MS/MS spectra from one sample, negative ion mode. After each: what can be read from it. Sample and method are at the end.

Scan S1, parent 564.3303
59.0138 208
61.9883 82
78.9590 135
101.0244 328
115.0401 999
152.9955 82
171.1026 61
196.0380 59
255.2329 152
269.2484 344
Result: Ion formula probably C27H51NO9P-. CE 27.5.
Chance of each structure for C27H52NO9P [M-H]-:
CCCCCCCCCCCCCCCC(=O)OCC(COP(=O)(O)OCCNC)OC(=O)CCCC=O, p=0.13
not listed, p=0.87
Annotated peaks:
59.0138 C2H3O2-
78.9590 O3P-
101.0244 C4H5O3-
115.0401 C5H7O3-
171.1026 C9H15O3-
196.0380 C5H11NO5P-
269.2484 C17H33O2-

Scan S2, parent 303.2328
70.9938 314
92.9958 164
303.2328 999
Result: Ion formula C20H31O2-; adduct and structure open. May be an in-source fragment. CE 27.5.

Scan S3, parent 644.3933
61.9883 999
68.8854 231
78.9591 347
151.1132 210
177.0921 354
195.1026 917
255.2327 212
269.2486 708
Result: Candidate ion formulas, none certain: C33H59NO9P- (score 0.77, explains 91%). Under C33H59NO9P-: peaks explained: 269.2486 C17H33O2-, 195.1026 C11H15O3-, 177.0921 C11H13O2-, 151.1132 C10H15O-, 78.9591 O3P-. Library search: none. CE 27.5.

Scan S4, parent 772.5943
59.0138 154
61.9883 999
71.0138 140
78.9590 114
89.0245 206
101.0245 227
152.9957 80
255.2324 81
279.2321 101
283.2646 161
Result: Ion formula probably C43H82NO10-. CE 27.5.
Annotated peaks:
59.0138 C2H3O2-
71.0138 C3H3O2-
89.0245 C3H5O3-
101.0245 C4H5O3-
279.2321 C18H31O2-
283.2646 C18H35O2-

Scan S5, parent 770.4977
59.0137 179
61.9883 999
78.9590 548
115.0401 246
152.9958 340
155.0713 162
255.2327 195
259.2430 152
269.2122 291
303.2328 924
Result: No confident formula. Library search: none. CE 27.5.

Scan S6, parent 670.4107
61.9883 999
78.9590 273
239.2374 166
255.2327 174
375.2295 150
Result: Candidate ion formulas, none certain: C35H61NO9P- (score 0.19, explains 100%). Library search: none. CE 27.5.

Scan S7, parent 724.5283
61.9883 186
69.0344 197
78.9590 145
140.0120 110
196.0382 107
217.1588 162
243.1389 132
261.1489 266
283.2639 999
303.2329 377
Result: Ion formula probably C41H75NO7P-. CE 27.5.
Annotated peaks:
69.0344 C4H5O-
78.9590 O3P-
140.0120 C2H7NO4P-
196.0382 C5H11NO5P-
217.1588 C15H21O-
243.1389 C16H19O2-
261.1489 C16H21O3-
283.2639 C18H35O2-
303.2329 C20H31O2-

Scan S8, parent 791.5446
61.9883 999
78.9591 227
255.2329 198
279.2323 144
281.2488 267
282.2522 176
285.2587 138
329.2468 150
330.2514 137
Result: Ion formula C45H77NO8P-; adduct and structure open. Class: Glycerophospholipids. What was isolated is the M+1 isotope of that ion. CE 27.5.

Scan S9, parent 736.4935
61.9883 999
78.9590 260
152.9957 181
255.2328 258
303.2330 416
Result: Candidate ion formulas, none certain: C41H71NO8P- (score 0.51, explains 100%). Under C41H71NO8P-: fragment formulas: 303.2330 C20H31O2-, 78.9590 O3P-. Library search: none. CE 27.5.

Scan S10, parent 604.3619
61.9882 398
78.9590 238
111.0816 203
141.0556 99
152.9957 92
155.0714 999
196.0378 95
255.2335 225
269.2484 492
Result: Candidate ion formulas, none certain: C30H55NO9P- (score 0.89, explains 100%). Under C30H55NO9P-: fragment formulas: 269.2484 C17H33O2-, 196.0378 C5H11NO5P-, 155.0714 C8H11O3-, 141.0556 C7H9O3-, 111.0816 C7H11O-, 78.9590 O3P-. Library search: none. CE 27.5.

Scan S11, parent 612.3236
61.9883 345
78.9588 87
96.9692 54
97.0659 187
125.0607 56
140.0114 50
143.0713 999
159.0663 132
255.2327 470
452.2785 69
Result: Candidate ion formulas, none certain: C31H52NO7P2- (score 0.16, explains 96%). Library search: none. CE 27.5.

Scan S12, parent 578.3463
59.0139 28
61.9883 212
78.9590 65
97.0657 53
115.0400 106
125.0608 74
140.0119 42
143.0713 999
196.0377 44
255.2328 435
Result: Candidate ion formulas, none certain: C28H53NO9P- (score 0.86, explains 96%). Under C28H53NO9P-: main product ions: 196.0377 C5H11NO5P-, 143.0713 C7H11O3-, 140.0119 C2H7NO4P-, 125.0608 C7H9O2-, 115.0400 C5H7O3-, 97.0657 C6H9O-, 78.9590 O3P-. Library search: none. CE 27.5.

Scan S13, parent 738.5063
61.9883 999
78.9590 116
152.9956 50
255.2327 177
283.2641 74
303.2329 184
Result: Candidate ion formulas, none certain: C41H73NO8P- (score 0.58, explains 100%). Under C41H73NO8P-: peaks explained: 303.2329 C20H31O2-, 283.2641 C18H35O2-, 78.9590 O3P-. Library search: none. CE 27.5.

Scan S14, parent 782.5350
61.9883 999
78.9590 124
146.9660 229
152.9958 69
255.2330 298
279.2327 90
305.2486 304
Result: Ion formula probably C43H77NO9P-. This ion alone may not settle the call. CE 27.5.
Annotated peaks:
78.9590 O3P-
279.2327 C18H31O2-
305.2486 C20H33O2-

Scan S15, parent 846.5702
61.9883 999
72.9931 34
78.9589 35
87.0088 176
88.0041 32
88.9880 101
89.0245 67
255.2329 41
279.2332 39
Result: No confident formula. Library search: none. CE 27.5.
